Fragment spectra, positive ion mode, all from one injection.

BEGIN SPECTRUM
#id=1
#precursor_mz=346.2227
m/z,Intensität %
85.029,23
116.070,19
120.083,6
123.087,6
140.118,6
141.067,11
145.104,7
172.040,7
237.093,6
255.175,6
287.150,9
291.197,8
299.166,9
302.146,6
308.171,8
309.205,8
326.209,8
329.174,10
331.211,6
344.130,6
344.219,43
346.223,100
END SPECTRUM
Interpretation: Precursor loses C3H9N to 287.150. Fragments with one fitting formula: 116.070 C5H10NO2+, 85.029 C4H5O2+. No formula scored well. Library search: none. Observed at 3.0 min.

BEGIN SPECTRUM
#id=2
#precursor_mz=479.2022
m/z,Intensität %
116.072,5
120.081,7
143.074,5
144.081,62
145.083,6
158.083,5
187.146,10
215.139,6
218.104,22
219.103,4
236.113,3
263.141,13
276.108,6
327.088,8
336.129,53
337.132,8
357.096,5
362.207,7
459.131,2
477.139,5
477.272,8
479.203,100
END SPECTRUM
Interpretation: Fragments with one fitting formula: 144.081 C10H10N+, 120.081 C8H10N+, 116.072 C5H10NO2+. No formula scored well. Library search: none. Observed at 3.0 min.

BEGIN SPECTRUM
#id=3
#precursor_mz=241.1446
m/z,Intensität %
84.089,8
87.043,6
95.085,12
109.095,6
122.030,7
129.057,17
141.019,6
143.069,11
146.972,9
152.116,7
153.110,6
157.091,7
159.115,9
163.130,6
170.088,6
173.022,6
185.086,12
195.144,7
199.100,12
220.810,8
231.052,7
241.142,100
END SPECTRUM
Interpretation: Tentative composition C13H21O4+. This scan alone may not settle the call. Observed at 3.0 min.

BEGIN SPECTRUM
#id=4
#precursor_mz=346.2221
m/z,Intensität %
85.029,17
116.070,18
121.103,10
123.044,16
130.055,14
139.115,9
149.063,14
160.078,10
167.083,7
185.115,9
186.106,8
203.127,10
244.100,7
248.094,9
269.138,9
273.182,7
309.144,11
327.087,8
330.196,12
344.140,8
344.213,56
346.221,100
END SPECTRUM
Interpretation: Tentative composition C17H32NO6+. This spectrum alone may not be enough to confirm it. Observed at 3.0 min.

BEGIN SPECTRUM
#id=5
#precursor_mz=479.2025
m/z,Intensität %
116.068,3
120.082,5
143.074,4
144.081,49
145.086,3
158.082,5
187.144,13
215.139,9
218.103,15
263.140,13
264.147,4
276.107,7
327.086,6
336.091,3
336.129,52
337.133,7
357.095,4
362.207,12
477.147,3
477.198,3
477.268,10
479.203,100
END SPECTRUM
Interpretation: Fragments with one fitting formula: 144.081 C10H10N+, 120.082 C8H10N+. Tentative formulas, best first: C23H31N2O9+ (82% of fragment height). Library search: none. Observed at 3.1 min.

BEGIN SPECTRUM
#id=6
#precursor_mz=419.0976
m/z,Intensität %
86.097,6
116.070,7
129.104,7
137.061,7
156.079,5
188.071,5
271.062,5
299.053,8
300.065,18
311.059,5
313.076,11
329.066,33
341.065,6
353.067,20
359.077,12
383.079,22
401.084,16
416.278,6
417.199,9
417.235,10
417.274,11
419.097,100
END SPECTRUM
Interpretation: Precursor loses 2 H2O to 383.079, C2H4O2 to 359.077. Fragments with one fitting formula: 116.070 C5H10NO2+, 86.097 C5H12N+. Commonly read as 86.097 (leucine or isoleucine immonium), though other structures fit. No formula scored well. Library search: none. Observed at 3.1 min.

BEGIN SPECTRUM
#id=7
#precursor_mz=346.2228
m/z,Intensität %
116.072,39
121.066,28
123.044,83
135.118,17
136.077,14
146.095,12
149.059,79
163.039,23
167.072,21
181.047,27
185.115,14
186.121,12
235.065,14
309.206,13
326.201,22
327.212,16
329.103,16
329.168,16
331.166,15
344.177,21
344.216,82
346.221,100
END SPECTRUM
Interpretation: Fragments with one fitting formula: 136.077 C8H10NO+, 135.118 C10H15+, 121.066 C8H9O+. Commonly read as 136.077 (tyrosine immonium), though other structures fit. No formula scored well. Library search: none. Observed at 3.1 min.

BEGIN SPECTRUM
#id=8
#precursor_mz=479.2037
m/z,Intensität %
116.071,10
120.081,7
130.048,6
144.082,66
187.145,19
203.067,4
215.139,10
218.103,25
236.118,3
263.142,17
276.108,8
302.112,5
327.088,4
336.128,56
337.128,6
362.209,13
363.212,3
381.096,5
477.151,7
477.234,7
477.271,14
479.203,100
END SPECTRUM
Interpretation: Fragments with one fitting formula: 144.082 C10H10N+, 120.081 C8H10N+, 116.071 C5H10NO2+. No formula scored well. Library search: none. Observed at 3.1 min.

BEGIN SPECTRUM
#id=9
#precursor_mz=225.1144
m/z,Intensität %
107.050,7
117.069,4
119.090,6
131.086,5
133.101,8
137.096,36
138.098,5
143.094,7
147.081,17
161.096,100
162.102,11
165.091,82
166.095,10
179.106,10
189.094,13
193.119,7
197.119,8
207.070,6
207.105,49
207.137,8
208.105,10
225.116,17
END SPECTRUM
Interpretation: Tentative composition C12H17O4+. Observed at 3.1 min.
Peak formulas, by exact mass: m/z 179.106 C11H15O2+ loss of CH2O2 | m/z 165.091 C10H13O2+ loss of C2H4O2 | m/z 161.096 C11H13O+ loss of CH2O2 + H2O | m/z 147.081 C10H11O+ loss of C2H6O3 | m/z 137.096 C9H13O+ loss of C3H4O3 | m/z 133.101 C10H13+ loss of C2H4O4 | m/z 131.086 C10H11+ loss of C2H6O4 | m/z 107.050 C7H7O+ loss of C5H10O3

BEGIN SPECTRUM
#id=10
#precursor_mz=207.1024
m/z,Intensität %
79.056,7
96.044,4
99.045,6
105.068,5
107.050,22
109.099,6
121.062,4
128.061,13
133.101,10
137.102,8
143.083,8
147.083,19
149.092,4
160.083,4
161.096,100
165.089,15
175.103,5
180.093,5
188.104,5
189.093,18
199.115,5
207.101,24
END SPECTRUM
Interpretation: Likely formula C12H14O3 ([M+H]+, ion C12H15O3+). This scan alone may not settle the call. Observed at 3.1 min.
Peak formulas, by exact mass: m/z 207.101 precursor | m/z 161.096 C11H13O+ loss of CH2O2 | m/z 133.101 C10H13+ loss of C2H2O3 | m/z 107.050 C7H7O+ loss of C5H8O2 | m/z 99.045 C5H7O2+ loss of C7H8O | m/z 79.056 C6H7+ loss of C6H8O3

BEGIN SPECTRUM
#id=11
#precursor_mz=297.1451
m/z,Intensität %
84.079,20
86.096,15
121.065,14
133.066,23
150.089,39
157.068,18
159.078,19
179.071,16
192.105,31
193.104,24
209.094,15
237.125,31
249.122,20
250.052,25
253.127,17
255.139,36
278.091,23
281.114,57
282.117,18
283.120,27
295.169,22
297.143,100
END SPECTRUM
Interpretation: Precursor loses C2H4O2 to 237.125. Fragments with one fitting formula: 86.096 C5H12N+. Commonly read as 86.096 (leucine or isoleucine immonium), though other structures fit. No formula scored well. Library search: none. Observed at 3.1 min.

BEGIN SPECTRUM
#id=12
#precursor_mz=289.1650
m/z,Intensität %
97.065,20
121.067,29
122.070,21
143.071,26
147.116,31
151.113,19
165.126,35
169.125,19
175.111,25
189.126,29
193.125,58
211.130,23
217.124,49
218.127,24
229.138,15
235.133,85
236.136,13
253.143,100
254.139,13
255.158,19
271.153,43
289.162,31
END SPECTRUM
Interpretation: Likely formula C14H24O6 ([M+H]+, ion C14H25O6+). Observed at 3.2 min.
Peak formulas, by exact mass: m/z 289.162 precursor | m/z 271.153 C14H23O5+ loss of H2O | m/z 253.143 C14H21O4+ loss of 2 H2O | m/z 235.133 C14H19O3+ loss of 3 H2O | m/z 217.124 C14H17O2+ loss of H8O4 | m/z 189.126 C13H17O+ loss of CH8O5 | m/z 175.111 C12H15O+ loss of C2H10O5 | m/z 151.113 C10H15O+ loss of C4H10O5 | m/z 143.071 C7H11O3+ loss of C7H14O3 | m/z 97.065 C6H9O+ loss of C8H16O5

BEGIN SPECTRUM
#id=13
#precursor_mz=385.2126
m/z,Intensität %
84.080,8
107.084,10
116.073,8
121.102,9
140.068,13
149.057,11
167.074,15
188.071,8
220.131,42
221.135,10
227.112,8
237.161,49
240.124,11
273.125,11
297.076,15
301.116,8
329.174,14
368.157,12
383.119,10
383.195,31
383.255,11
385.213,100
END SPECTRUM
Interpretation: Tentative composition C22H29N2O4+. Observed at 3.2 min.

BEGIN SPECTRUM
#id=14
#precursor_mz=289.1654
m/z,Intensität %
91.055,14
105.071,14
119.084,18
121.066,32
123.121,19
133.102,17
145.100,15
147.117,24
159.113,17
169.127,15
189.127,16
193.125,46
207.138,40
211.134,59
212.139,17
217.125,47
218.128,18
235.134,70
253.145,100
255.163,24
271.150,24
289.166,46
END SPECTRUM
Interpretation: Tentative composition C14H25O6+. This scan alone may not settle the call. Observed at 3.2 min.

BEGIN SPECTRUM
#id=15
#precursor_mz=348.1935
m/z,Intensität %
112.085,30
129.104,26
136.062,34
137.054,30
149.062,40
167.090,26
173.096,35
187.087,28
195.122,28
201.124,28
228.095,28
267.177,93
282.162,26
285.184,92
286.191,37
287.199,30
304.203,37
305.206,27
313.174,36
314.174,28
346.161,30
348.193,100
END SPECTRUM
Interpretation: Precursor loses CO2 to 304.203. No formula scored well. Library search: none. Observed at 3.2 min.

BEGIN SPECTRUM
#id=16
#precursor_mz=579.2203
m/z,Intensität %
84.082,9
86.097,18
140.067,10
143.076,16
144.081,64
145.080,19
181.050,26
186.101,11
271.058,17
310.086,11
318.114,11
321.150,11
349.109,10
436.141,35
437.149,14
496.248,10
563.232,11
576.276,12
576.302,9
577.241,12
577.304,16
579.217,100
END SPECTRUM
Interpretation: Fragments with one fitting formula: 144.081 C10H10N+, 86.097 C5H12N+. Commonly read as 86.097 (leucine or isoleucine immonium), though other structures fit. No formula scored well. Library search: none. Observed at 3.2 min.

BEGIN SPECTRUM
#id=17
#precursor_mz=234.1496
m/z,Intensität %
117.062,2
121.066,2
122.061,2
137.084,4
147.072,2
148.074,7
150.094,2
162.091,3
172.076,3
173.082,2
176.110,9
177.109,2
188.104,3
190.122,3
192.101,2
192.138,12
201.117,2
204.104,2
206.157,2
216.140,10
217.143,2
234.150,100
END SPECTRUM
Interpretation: Composition C14H20NO2+; not identified further. This scan alone may not settle the call. Observed at 3.3 min.

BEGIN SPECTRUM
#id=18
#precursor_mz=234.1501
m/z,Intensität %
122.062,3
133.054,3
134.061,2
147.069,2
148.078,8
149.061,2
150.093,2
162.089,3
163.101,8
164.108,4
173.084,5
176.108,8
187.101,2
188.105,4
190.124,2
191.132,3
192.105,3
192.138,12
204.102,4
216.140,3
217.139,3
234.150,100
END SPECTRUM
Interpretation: Composition C14H20NO2+; not identified further. Observed at 3.3 min.

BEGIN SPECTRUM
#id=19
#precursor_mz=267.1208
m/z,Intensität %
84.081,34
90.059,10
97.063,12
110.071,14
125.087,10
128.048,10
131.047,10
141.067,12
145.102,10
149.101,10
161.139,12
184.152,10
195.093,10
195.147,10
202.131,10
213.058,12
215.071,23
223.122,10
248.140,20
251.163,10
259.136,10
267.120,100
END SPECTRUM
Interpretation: Fragments with one fitting formula: 161.139 C6H17N4O+, 84.081 C5H10N+. Commonly read as 84.081 (lysine or pipecolate immonium), though other structures fit. No formula scored well. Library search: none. Observed at 3.3 min.

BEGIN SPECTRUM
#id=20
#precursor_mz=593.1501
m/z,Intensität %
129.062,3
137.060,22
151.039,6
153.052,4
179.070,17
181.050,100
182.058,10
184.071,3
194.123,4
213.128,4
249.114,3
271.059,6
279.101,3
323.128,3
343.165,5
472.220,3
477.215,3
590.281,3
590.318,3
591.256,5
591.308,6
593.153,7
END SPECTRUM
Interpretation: Tentative composition C27H29O15+. Observed at 3.3 min.
Peak formulas, by exact mass: m/z 593.153 precursor | m/z 271.059 C15H11O5+ | m/z 181.050 C9H9O4+ | m/z 179.070 C10H11O3+ | m/z 151.039 C8H7O3+ | m/z 137.060 C8H9O2+

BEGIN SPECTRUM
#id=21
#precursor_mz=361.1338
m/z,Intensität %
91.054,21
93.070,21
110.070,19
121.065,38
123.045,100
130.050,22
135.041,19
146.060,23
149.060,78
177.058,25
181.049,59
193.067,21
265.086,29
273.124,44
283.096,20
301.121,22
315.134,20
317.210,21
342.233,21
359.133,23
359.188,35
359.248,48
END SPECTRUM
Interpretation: Fragments with one fitting formula: 130.050 C5H8NO3+, 123.045 C7H7O2+, 93.070 C7H9+, 91.054 C7H7+. Commonly read as 91.054 (benzyl or tropylium), though other structures fit. Tentative formulas, best first: C17H21N4O3S+ (68% of fragment height). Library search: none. Observed at 3.3 min.

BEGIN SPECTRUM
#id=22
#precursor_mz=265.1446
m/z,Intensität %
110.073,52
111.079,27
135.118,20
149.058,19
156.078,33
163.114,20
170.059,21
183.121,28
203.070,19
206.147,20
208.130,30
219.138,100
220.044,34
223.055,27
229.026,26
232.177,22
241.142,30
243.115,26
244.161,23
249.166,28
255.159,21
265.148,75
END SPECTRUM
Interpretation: Precursor loses CH2O2 to 219.138. No formula scored well. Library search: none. Observed at 3.3 min.

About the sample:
Sample origin: Mus musculus
MS platform: maXis
Preparation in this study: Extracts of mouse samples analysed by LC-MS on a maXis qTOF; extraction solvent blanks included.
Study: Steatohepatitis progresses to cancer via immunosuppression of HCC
